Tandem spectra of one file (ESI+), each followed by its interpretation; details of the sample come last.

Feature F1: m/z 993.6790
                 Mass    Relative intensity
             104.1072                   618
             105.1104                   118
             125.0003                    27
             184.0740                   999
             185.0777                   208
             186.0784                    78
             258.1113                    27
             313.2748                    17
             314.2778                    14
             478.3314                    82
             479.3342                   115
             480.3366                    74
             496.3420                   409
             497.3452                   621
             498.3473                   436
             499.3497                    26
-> Tentative composition C48H101N2O14P2+. What was isolated is the M+2 isotope of that ion. tR 7.5 min.

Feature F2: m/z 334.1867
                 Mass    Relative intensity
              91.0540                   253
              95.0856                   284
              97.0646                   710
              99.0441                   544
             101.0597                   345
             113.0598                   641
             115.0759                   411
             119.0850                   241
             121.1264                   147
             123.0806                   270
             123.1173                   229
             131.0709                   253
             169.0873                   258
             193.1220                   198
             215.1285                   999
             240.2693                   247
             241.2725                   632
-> C15H28NO7+; most likely C15H24O7 as [M+NH4]+. No structure assigned. A better scan would help confirm this. tR 7.1 min.
Annotated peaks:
- 91.0540 C7H7+
- 95.0856 C7H11+
- 97.0646 C6H9O+
- 99.0441 C5H7O2+
- 101.0597 C5H9O2+
- 113.0598 C6H9O2+
- 115.0759 C6H11O2+
- 119.0850 C9H11+
- 123.0806 C8H11O+
- 123.1173 C9H15+
- 131.0709 C6H11O3+
- 169.0873 C9H13O3+
- 193.1220 C12H17O2+
- 215.1285 C11H19O4+

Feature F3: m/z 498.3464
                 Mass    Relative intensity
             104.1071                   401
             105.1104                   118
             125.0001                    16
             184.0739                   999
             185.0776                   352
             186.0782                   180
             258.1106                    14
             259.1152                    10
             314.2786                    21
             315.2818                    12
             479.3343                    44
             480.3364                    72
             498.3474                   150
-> Tentative composition C24H51NO7P+. What was isolated is the M+2 isotope of that ion. tR 7.5 min.

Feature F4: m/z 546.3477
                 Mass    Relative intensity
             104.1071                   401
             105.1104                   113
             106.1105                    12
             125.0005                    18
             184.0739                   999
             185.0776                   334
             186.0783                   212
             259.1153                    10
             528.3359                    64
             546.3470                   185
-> Tentatively the lipid LPC 20:4 (C28H50NO7P, [M+H]+). What was isolated is the M+2 isotope of that ion. tR 6.8 min.

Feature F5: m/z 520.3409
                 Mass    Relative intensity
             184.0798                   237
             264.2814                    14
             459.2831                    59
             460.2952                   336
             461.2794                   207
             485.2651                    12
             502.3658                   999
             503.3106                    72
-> Composition C26H51NO7P+; not identified further. A better scan would help confirm this. Some main peaks are unassigned, so the spectrum may be mixed. tR 7.2 min.

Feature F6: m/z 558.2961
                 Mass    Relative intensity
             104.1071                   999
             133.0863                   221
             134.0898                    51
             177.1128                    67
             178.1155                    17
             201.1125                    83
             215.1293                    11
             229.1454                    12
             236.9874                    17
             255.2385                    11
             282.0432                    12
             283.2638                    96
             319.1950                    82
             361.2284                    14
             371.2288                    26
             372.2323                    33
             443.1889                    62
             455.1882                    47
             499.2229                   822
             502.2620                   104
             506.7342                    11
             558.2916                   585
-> Neutral losses: C3H9N to 499.2229. By mass alone: 133.0863 C6H13O3+, 104.1071 C5H14NO+. Commonly read as 133.0863 (polyethylene glycol unit), 104.1071 (choline), though other structures fit. tR 7.0 min.

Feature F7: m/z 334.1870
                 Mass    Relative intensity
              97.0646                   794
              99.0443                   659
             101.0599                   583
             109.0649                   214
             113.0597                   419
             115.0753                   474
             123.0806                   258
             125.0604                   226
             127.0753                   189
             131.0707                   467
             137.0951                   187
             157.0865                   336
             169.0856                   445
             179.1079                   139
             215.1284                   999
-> C15H28NO7+; most likely C15H24O7 as [M+NH4]+. No structure assigned. A better scan would help confirm this. tR 7.0 min.
Annotated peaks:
- 97.0646 C6H9O+
- 99.0443 C5H7O2+
- 101.0599 C5H9O2+
- 109.0649 C7H9O+
- 113.0597 C6H9O2+
- 115.0753 C6H11O2+
- 123.0806 C8H11O+
- 125.0604 C7H9O2+
- 127.0753 C7H11O2+
- 131.0707 C6H11O3+
- 157.0865 C8H13O3+
- 169.0856 C9H13O3+
- 179.1079 C11H15O2+
- 215.1284 C11H19O4+

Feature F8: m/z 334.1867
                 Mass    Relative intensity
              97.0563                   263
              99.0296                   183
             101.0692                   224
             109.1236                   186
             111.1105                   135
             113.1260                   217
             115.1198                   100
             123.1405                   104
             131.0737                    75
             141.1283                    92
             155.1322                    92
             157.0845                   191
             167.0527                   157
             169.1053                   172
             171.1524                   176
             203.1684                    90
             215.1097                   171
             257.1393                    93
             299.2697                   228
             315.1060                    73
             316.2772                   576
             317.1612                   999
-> Tentative composition C15H28NO7+. A better scan would help confirm this. tR 7.2 min.

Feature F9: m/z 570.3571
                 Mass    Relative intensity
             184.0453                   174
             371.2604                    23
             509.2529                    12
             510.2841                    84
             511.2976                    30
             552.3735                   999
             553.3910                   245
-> Composition C30H53NO7P+; not identified further. A better scan would help confirm this. Some main peaks are unassigned, so the spectrum may be mixed. tR 7.3 min.

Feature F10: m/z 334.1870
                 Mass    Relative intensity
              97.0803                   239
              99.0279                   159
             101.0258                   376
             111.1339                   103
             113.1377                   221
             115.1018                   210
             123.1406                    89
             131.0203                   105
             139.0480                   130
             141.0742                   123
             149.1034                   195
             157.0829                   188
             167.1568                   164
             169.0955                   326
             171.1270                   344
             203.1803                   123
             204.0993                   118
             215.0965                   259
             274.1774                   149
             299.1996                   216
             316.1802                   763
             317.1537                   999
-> Composition C15H28NO7+; not identified further. A better scan would help confirm this. tR 7.0 min.

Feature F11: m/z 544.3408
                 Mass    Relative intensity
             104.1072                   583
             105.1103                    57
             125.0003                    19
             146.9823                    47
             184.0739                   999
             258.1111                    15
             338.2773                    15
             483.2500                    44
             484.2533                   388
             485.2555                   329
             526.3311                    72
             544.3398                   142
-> Likely the lipid LPC 20:4 (C28H50NO7P, [M+H]+). tR 6.9 min.
Annotated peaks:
- 104.1072 C5H14NO+
- 184.0739 C5H15NO4P+
- 526.3311 C28H49NO6P+ loss of H2O
- 544.3398 C28H51NO7P+ precursor

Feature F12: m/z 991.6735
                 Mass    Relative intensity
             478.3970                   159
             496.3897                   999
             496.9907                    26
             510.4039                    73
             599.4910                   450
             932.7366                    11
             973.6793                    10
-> Composition C48H101N2O14P2+; not identified further. A better scan would help confirm this. tR 7.7 min.

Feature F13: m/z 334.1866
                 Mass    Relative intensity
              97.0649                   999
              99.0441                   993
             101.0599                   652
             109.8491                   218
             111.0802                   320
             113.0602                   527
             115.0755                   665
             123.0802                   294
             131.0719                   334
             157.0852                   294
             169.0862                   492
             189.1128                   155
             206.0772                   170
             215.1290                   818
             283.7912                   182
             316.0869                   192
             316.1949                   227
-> C15H28NO7+; most likely C15H24O7 as [M+NH4]+. No structure assigned. A better scan would help confirm this. tR 7.4 min.
Annotated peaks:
- 97.0649 C6H9O+
- 99.0441 C5H7O2+
- 101.0599 C5H9O2+
- 111.0802 C7H11O+
- 113.0602 C6H9O2+
- 115.0755 C6H11O2+
- 123.0802 C8H11O+
- 169.0862 C9H13O3+
- 189.1128 C9H17O4+
- 215.1290 C11H19O4+

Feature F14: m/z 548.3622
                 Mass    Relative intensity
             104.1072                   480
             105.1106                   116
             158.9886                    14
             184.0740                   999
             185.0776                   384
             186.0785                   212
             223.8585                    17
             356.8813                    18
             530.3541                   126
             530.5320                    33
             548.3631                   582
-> Tentatively the lipid LPC 20:3 (C28H52NO7P, [M+H]+). What was isolated is the M+2 isotope of that ion. tR 7.3 min.

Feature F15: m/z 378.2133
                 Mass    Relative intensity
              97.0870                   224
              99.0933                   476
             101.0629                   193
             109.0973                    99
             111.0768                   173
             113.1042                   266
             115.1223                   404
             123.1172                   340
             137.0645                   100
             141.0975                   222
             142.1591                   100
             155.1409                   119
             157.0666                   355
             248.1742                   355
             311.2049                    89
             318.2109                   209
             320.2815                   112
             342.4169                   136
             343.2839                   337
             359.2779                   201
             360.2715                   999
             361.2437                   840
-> Tentative composition C17H32NO8+. A better scan would help confirm this. tR 7.1 min.

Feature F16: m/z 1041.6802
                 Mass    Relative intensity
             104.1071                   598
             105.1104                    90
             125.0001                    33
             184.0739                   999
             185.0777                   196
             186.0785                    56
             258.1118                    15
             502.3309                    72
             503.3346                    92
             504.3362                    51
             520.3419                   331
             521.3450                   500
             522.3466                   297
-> Tentative composition C52H101N2O14P2+. What was isolated is the M+2 isotope of that ion. tR 6.9 min.

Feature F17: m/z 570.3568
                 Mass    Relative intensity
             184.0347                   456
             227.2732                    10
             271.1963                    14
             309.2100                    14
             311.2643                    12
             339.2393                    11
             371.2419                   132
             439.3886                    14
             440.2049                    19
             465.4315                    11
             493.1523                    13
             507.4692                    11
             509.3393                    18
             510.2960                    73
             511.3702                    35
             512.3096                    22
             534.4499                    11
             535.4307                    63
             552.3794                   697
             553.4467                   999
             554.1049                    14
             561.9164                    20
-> Composition C30H53NO7P+; not identified further. A better scan would help confirm this. Some main peaks are unassigned, so the spectrum may be mixed. tR 7.2 min.

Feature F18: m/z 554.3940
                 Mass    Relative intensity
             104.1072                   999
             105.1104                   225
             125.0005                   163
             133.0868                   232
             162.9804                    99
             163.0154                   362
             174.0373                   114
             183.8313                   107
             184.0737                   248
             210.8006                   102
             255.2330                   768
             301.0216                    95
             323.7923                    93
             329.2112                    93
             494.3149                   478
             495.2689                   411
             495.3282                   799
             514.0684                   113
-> Tentative composition C26H57N3O7P+. A better scan would help confirm this. tR 7.7 min.
Annotated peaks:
- 104.1072 C5H14NO+
- 125.0005 C2H6O4P+
- 162.9804 C4H4O5P+
- 163.0154 C5H8O4P+
- 184.0737 C5H15NO4P+
- 255.2330 C16H31O2+

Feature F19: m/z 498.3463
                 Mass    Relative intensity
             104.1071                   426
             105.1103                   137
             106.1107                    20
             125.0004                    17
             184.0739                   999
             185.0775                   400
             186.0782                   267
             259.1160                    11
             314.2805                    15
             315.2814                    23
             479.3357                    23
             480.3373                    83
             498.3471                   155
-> Tentative composition C24H51NO7P+. What was isolated is the M+2 isotope of that ion. tR 7.7 min.

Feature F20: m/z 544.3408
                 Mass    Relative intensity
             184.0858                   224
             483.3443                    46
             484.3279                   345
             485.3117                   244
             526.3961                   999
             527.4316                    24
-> Composition C28H51NO7P+; not identified further. A better scan would help confirm this. Some main peaks are unassigned, so the spectrum may be mixed. tR 6.9 min.

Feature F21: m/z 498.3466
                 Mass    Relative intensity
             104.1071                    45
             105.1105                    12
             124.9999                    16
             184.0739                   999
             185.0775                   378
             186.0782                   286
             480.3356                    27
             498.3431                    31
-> Tentative composition C24H51NO7P+. What was isolated is the M+2 isotope of that ion. tR 7.3 min.

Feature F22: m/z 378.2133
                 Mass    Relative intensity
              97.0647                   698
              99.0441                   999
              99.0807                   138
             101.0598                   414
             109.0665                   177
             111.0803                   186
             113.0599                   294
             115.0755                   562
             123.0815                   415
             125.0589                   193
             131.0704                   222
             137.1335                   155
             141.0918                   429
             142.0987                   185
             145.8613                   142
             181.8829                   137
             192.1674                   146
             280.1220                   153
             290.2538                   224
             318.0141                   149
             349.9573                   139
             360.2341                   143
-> Tentative composition C17H32NO8+. A better scan would help confirm this. tR 7.1 min.
Annotated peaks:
- 97.0647 C6H9O+
- 99.0441 C5H7O2+
- 99.0807 C6H11O+
- 101.0598 C5H9O2+
- 111.0803 C7H11O+
- 113.0599 C6H9O2+
- 115.0755 C6H11O2+
- 123.0815 C8H11O+
- 131.0704 C6H11O3+
- 137.1335 C10H17+
- 141.0918 C8H13O2+

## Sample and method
Acquired on: LTQ Velos ETD
Method: LC-MS/MS lipidomics positive mode
Run type: pooled QC
Dataset: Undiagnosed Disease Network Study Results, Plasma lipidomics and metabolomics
